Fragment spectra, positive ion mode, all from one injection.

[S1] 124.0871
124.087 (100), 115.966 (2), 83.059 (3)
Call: Ion formula probably C6H10N3+. Retention time: 11.7 min.
Peak formulas, by exact mass: 83.059: C4H7N2+ | 124.087: C6H10N3+ (precursor)

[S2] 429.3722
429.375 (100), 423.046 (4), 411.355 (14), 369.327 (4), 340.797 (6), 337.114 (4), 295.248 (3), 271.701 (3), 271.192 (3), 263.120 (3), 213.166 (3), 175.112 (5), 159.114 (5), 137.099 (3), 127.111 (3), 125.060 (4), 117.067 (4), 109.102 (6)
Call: Ion formula probably C29H49O2+. A better scan would help confirm this. Retention time: 11.7 min.

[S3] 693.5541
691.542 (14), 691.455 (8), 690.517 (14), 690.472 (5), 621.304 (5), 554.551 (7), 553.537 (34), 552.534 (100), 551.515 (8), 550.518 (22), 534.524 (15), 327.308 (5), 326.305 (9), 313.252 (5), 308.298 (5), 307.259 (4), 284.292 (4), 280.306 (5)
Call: C37H78N2O7P+; most likely C37H77N2O7P as [M+H]+. No structure assigned. A better scan would help confirm this. Retention time: 11.7 min.
Peak formulas, by exact mass: 284.292: C18H38NO+ | 307.259: C15H35N2O4+ | 308.298: C20H38NO+ | 326.305: C20H40NO2+ | 327.308: C24H39+ | 534.524: C35H68NO2+ | 550.518: C35H68NO3+ | 551.515: C34H67N2O3+ | 552.534: C35H70NO3+ | 554.551: C35H72NO3+

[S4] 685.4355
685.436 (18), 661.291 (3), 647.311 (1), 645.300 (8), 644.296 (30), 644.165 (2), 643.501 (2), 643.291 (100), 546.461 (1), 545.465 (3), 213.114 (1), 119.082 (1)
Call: Ion formula probably C42H63NaO4P+. This ion alone may not settle the call. Much of the strong signal is not assigned to this ion. Retention time: 11.7 min.

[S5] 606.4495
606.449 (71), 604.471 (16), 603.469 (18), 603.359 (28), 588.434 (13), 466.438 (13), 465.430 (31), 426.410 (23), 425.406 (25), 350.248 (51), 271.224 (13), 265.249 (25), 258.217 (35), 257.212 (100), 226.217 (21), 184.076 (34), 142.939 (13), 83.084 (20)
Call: Ion formula probably C32H65NO7P+. Retention time: 11.8 min.
Peak formulas, by exact mass: 83.084: C6H11+ | 184.076: C12H10NO+ | 226.217: C14H28NO+ | 257.212: C15H29O3+ | 271.224: C16H31O3+ | 350.248: C17H37NO4P+ | 426.410: C30H52N+ | 465.430: C30H57O3+ | 588.434: C32H63NO6P+ | 606.449: C32H65NO7P+ (precursor)

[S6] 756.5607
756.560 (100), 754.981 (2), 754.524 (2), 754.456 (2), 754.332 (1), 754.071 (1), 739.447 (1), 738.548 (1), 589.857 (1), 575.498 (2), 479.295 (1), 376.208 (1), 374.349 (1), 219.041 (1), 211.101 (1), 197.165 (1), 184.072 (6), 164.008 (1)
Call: Ion formula probably C42H79NO8P+. A better scan would help confirm this. Retention time: 11.8 min.

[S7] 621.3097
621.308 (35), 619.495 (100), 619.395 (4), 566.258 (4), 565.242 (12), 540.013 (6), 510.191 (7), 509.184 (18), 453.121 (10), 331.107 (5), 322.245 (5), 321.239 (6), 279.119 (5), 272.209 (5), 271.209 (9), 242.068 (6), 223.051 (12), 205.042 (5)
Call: Ion formula probably C33H51O7P2+. A better scan would help confirm this. Much of the strong signal is not assigned to this ion. Retention time: 11.8 min.

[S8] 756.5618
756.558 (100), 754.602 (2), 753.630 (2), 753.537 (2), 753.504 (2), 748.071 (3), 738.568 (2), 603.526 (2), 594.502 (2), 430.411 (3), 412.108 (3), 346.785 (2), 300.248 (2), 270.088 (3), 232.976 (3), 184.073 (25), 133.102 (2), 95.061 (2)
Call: A weak lead: PC 34:3, C42H78NO8P, [M+H]+. A better scan would help confirm this. Retention time: 11.8 min.
Peak formulas, by exact mass: 133.102: C10H13+ | 184.073: C5H15NO4P+ | 270.088: C12H17NO4P+ | 594.502: C36H69NO3P+ | 756.558: C42H79NO8P+ (precursor)

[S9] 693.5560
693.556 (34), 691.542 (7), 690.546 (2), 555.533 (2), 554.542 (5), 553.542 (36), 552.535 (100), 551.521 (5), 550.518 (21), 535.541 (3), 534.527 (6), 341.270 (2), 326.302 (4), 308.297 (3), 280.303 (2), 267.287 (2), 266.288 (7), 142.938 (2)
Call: A weak lead: PE-Cer 35:0;O3, C37H77N2O7P, [M+H]+. Retention time: 11.8 min.
Peak formulas, by exact mass: 326.302: C20H40NO2+ | 534.527: C35H68NO2+ | 550.518: C35H68NO3+ | 552.535: C35H70NO3+ | 693.556: C37H78N2O7P+ (precursor)

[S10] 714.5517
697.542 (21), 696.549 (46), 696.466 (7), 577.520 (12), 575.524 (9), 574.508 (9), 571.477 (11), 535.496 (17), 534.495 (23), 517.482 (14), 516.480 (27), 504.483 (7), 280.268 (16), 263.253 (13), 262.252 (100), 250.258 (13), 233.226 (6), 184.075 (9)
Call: A weak lead: HexCer 34:2;O3, C40H75NO9, [M+H]+. Retention time: 11.9 min.
Peak formulas, by exact mass: 184.075: C12H10NO+ | 233.226: C17H29+ | 262.252: C18H32N+ | 516.480: C34H62NO2+ | 517.482: C31H65O5+ | 571.477: C37H63O4+ | 574.508: C33H68NO6+ | 575.524: C34H71O6+ | 577.520: C37H69O4+

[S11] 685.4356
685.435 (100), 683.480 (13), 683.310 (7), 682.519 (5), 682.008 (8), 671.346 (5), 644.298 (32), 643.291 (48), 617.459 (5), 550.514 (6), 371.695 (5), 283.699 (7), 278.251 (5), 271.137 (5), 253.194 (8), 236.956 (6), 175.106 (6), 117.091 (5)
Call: Ion formula probably C42H63NaO4P+. This ion alone may not settle the call. Retention time: 11.9 min.

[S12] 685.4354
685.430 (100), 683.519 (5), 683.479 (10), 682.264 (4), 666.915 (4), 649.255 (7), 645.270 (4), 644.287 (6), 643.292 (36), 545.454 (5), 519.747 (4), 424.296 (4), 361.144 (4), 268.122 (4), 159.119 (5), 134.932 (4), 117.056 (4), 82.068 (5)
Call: Ion formula probably C42H63NaO4P+. This ion alone may not settle the call. Retention time: 11.9 min.

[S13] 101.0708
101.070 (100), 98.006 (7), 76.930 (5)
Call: Ion formula probably C4H9N2O+. A better scan would help confirm this. Retention time: 12.0 min.

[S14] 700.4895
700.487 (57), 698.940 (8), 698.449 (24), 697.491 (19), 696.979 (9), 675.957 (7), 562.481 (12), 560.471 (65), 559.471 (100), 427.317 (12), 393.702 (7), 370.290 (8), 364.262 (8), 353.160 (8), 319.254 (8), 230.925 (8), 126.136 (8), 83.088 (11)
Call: Ion formula probably C38H71NO8P+. Class: Glycerophospholipids. Retention time: 12.0 min.
Peak formulas, by exact mass: 427.317: C21H48O6P+ | 559.471: C36H63O4+ | 562.481: C35H64NO4+ | 700.487: C38H71NO8P+ (precursor)

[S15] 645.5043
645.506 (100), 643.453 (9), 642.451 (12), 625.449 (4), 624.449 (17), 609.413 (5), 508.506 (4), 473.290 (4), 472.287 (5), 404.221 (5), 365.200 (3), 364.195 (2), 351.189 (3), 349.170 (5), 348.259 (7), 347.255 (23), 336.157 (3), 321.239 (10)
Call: Ion formula probably C38H70NaO6+. Retention time: 12.0 min.

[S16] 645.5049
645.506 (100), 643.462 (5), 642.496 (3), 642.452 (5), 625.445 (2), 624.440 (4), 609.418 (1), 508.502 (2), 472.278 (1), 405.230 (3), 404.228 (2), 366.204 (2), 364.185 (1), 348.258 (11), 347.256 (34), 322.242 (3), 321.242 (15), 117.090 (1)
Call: Ion formula probably C38H70NaO6+. Retention time: 12.0 min.
Chance of each structure for C38H70O6 [M+Na]+: 16% CCCCCCCCC1OC1CCCCCCCC(=O)OCCOC(=O)CCCCCCCC1OC1CCCCCCCC | 14% CCCCCCC(O)CC=CCCCCCCCC(=O)OCCOC(=O)CCCCCCCC=CCC(O)CCCCCC | 70% something else

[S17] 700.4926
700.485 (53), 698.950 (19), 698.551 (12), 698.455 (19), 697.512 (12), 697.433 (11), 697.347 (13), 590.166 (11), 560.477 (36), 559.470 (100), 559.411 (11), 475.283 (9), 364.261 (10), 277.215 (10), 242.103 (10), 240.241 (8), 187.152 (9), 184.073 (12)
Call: Ion formula probably C38H71NO8P+. Class: Glycerophospholipids. Retention time: 12.0 min.
Peak formulas, by exact mass: 184.073: C5H15NO4P+ | 242.103: C11H16NO5+ | 277.215: C18H29O2+ | 475.283: C24H44O7P+ | 559.411: C31H60O6P+ | 559.470: C36H63O4+ | 560.477: C32H67NO4P+ | 700.485: C38H71NO8P+ (precursor)

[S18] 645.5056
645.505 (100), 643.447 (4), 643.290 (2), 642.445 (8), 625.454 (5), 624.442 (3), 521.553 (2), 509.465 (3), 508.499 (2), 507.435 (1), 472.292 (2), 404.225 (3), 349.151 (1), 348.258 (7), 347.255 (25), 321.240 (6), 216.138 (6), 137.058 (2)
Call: Ion formula probably C40H69O6+. A better scan would help confirm this. Retention time: 12.0 min.
Peak formulas, by exact mass: 321.240: C20H33O3+ | 347.255: C22H35O3+ | 507.435: C32H59O4+ | 645.505: C40H69O6+ (precursor)

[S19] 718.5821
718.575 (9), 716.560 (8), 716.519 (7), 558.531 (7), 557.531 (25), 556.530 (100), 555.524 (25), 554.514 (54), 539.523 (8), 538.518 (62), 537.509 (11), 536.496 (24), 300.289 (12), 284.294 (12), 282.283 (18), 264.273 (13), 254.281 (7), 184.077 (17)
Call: C40H80NO9+; most likely C40H79NO9 as [M+H]+. No structure assigned. Retention time: 12.0 min.
Peak formulas, by exact mass: 184.077: C12H10NO+ | 284.294: C18H38NO+ | 300.289: C18H38NO2+ | 538.518: C34H68NO3+ | 554.514: C34H68NO4+ | 556.530: C34H70NO4+ | 718.575: C40H80NO9+ (precursor)

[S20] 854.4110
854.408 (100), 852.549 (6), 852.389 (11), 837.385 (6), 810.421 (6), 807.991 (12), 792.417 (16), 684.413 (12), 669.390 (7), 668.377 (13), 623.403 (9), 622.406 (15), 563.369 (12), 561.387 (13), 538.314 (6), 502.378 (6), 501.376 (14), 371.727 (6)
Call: Mass differences fit NH3 to 837.385, CO2 to 810.421. No confident formula. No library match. Retention time: 12.0 min.

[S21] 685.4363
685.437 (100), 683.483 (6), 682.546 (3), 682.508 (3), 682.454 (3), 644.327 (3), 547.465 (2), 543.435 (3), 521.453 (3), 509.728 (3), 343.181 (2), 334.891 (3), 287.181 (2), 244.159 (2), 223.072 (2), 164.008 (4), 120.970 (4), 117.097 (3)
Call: Ion formula probably C42H63NaO4P+. This ion alone may not settle the call. Retention time: 12.1 min.

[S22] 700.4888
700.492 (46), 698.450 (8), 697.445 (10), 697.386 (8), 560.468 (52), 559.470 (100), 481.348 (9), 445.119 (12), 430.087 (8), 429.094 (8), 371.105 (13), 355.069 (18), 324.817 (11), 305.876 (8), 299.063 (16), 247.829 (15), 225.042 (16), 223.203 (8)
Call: Ion formula probably C38H71NO8P+. Retention time: 12.1 min.
Peak formulas, by exact mass: 559.470: C36H63O4+ | 560.468: C35H62NO4+ | 700.492: C38H71NO8P+ (precursor)

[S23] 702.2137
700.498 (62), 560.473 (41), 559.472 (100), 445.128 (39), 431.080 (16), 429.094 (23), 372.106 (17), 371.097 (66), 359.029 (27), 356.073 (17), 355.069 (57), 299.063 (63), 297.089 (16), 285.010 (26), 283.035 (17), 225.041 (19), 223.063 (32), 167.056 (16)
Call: Reads as siloxane background ion. A better scan would help confirm this. Retention time: 12.1 min.

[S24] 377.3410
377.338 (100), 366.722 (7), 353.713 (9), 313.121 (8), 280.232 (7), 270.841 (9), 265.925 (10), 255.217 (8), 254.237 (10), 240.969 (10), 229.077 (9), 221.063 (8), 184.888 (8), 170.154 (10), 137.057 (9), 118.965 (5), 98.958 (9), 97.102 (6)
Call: Ion formula probably C25H45O2+. A better scan would help confirm this. Retention time: 12.1 min.

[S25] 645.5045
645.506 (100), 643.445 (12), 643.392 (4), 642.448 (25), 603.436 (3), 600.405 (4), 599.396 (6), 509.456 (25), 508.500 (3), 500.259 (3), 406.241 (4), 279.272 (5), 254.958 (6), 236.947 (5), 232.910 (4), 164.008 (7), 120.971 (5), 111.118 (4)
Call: Ion formula probably C40H69O6+. A better scan would help confirm this. Retention time: 12.2 min.

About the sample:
Organism or sample type: Mus musculus
Acquired on: maXis
Study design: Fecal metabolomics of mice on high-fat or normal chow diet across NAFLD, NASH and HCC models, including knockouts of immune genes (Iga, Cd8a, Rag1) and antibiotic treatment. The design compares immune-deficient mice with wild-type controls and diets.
Treatment: normal chow diet
Antibiotics: none
Method: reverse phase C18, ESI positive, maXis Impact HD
Strain: C57Bl/6
Time: 6 months
Extract: ethanol-water (9:1)
Material: feces
Health: NASH, HCC
Title: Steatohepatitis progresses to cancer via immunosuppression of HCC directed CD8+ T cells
